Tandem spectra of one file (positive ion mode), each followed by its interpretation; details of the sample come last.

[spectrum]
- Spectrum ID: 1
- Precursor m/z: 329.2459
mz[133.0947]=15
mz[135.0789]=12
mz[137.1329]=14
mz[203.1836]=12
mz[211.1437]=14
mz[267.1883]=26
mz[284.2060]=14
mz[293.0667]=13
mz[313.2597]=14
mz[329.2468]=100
Tentative composition C22H33O2+. A better scan would help confirm this. Much of the strong signal is not assigned to this ion. It comes off at 7.0 min.

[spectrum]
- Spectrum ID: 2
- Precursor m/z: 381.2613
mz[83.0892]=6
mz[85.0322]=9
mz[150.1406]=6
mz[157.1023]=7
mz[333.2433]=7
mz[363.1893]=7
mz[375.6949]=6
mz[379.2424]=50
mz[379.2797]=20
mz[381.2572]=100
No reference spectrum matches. No confident formula. It comes off at 7.0 min.

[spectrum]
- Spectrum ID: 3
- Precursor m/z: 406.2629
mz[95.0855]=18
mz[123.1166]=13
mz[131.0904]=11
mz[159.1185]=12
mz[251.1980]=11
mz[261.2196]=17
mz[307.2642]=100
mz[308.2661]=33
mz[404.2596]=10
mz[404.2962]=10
Tentative composition C20H40NO5S+. A better scan would help confirm this. It comes off at 7.0 min.
Annotated peaks: 95.0855: C7H11+ | 123.1166: C9H15+ | 307.2642: C20H35O2+ (loss of H5NO3S)

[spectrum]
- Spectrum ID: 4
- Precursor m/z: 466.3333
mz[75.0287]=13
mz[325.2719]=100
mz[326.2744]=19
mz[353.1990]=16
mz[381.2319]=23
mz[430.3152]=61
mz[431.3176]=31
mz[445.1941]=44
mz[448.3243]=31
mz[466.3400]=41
Ion C27H48NO3S+, likely [M+H]+ of C27H47NO3S; structure open. It comes off at 7.1 min.

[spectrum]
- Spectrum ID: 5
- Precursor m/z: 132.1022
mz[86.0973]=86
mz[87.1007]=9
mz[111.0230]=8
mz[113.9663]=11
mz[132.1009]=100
[M+H]+ of C6H13NO2; a weak lead is Leucine, CC(C)CC(N)C(=O)O or something close to it. Class: Carboxylic acids and derivatives. It comes off at 7.0 min.
Annotated peaks: 86.0973: C5H12N+ (loss of CH2O2) | 132.1009: precursor
Structure candidates for C6H13NO2 [M+H]+, most likely first: 64% Leucine, CC(C)CC(N)C(=O)O | 6% Isoleucine, CCC(C)C(N)C(=O)O | 30% other

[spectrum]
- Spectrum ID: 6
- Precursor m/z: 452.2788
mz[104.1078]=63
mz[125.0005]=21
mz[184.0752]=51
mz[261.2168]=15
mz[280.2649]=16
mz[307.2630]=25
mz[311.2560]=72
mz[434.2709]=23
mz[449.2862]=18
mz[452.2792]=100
Composition C21H43NO7P+; not identified further. Class: Glycerophospholipids. A better scan would help confirm this. It comes off at 6.9 min.
Annotated peaks: 104.1078: C5H14NO+ | 125.0005: C2H6O4P+ | 184.0752: C12H10NO+ | 280.2649: C18H34NO+ | 307.2630: C20H35O2+

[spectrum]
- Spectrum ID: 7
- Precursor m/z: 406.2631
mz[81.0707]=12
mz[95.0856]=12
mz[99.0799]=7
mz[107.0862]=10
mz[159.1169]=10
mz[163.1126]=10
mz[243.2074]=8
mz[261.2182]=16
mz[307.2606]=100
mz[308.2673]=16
Tentative composition C20H40NO5S+. A better scan would help confirm this. It comes off at 7.0 min.

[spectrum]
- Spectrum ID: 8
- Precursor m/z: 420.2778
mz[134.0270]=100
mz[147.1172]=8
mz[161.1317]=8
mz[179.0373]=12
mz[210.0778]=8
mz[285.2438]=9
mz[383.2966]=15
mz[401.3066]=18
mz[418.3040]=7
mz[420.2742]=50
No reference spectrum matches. No confident formula. Low-mass fragments fit 161.1317 C12H17+, 147.1172 C11H15+. It comes off at 7.0 min.

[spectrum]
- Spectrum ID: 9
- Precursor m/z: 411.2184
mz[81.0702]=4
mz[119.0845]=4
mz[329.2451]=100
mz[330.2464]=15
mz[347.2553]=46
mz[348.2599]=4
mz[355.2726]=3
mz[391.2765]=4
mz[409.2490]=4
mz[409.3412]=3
Ion C20H36NaO5S+, likely [M+Na]+ of C20H36O5S; structure open. Class: Fatty Acyls. A better scan would help confirm this. It comes off at 6.9 min.
Annotated peaks: 329.2451: C20H34NaO2+ (loss of H2O3S) | 347.2553: C20H36NaO3+ (loss of O2S)

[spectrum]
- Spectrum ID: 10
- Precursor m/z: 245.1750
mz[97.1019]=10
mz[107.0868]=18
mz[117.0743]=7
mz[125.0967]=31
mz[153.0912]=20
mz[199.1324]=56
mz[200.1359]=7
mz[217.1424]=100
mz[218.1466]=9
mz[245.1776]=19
[M+H]+ of C13H24O4; a weak lead is Diethyl azelate, CCOC(=O)CCCCCCCC(=O)OCC or something close to it. A better scan would help confirm this. It comes off at 7.1 min.
Annotated peaks: 97.1019: C7H13+ | 125.0967: C8H13O+ | 199.1324: C11H19O3+ (loss of C2H6O) | 217.1424: C11H21O4+ (loss of C2H4) | 245.1776: precursor
Structure candidates for C13H24O4 [M+H]+, most likely first: 38% Diethyl azelate, CCOC(=O)CCCCCCCC(=O)OCC | 62% other

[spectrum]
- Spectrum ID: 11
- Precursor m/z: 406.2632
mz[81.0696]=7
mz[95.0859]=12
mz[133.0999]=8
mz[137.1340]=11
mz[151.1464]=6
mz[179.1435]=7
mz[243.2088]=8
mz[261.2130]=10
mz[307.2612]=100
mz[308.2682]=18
Tentative composition C20H40NO5S+. A better scan would help confirm this. It comes off at 6.9 min.

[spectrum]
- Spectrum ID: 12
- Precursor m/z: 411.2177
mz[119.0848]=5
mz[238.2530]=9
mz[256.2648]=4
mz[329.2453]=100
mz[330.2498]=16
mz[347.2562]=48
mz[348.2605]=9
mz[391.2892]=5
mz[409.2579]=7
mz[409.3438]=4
Ion C20H36NaO5S+, likely [M+Na]+ of C20H36O5S; structure open. Class: Fatty Acyls. A better scan would help confirm this. It comes off at 6.9 min.
Annotated peaks: 119.0848: C9H11+ | 329.2453: C20H34NaO2+ (loss of H2O3S) | 347.2562: C20H36NaO3+ (loss of O2S)

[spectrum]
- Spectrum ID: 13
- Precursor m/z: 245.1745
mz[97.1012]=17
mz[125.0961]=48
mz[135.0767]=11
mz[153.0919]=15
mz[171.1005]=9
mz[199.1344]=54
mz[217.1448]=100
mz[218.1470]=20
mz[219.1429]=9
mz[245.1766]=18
[M+H]+ of C13H24O4; a weak lead is Diethyl azelate, CCOC(=O)CCCCCCCC(=O)OCC or something close to it. A better scan would help confirm this. It comes off at 7.1 min.
Annotated peaks: 97.1012: C7H13+ | 125.0961: C8H13O+ | 217.1448: C11H21O4+ (loss of C2H4) | 245.1766: precursor
Structure candidates for C13H24O4 [M+H]+, most likely first: 38% Diethyl azelate, CCOC(=O)CCCCCCCC(=O)OCC | 62% other

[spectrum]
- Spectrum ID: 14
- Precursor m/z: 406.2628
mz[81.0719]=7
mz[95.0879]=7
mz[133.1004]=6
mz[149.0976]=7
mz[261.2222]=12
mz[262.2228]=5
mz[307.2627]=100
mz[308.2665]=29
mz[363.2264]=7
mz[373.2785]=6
Tentative composition C20H40NO5S+. It comes off at 7.1 min.
Annotated peaks: 133.1004: C10H13+ | 261.2222: C18H29O+ | 307.2627: C20H35O2+ (loss of H5NO3S)

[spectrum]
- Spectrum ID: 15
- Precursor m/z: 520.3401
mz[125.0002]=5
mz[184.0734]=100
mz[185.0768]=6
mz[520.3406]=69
Likely the lipid LPC 18:2 (C26H50NO7P, [M+H]+). It comes off at 7.1 min.
Annotated peaks: 125.0002: C2H6O4P+ | 184.0734: C5H15NO4P+ | 520.3406: precursor

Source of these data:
Source: Mus musculus
Acquired on: maXis
Preparation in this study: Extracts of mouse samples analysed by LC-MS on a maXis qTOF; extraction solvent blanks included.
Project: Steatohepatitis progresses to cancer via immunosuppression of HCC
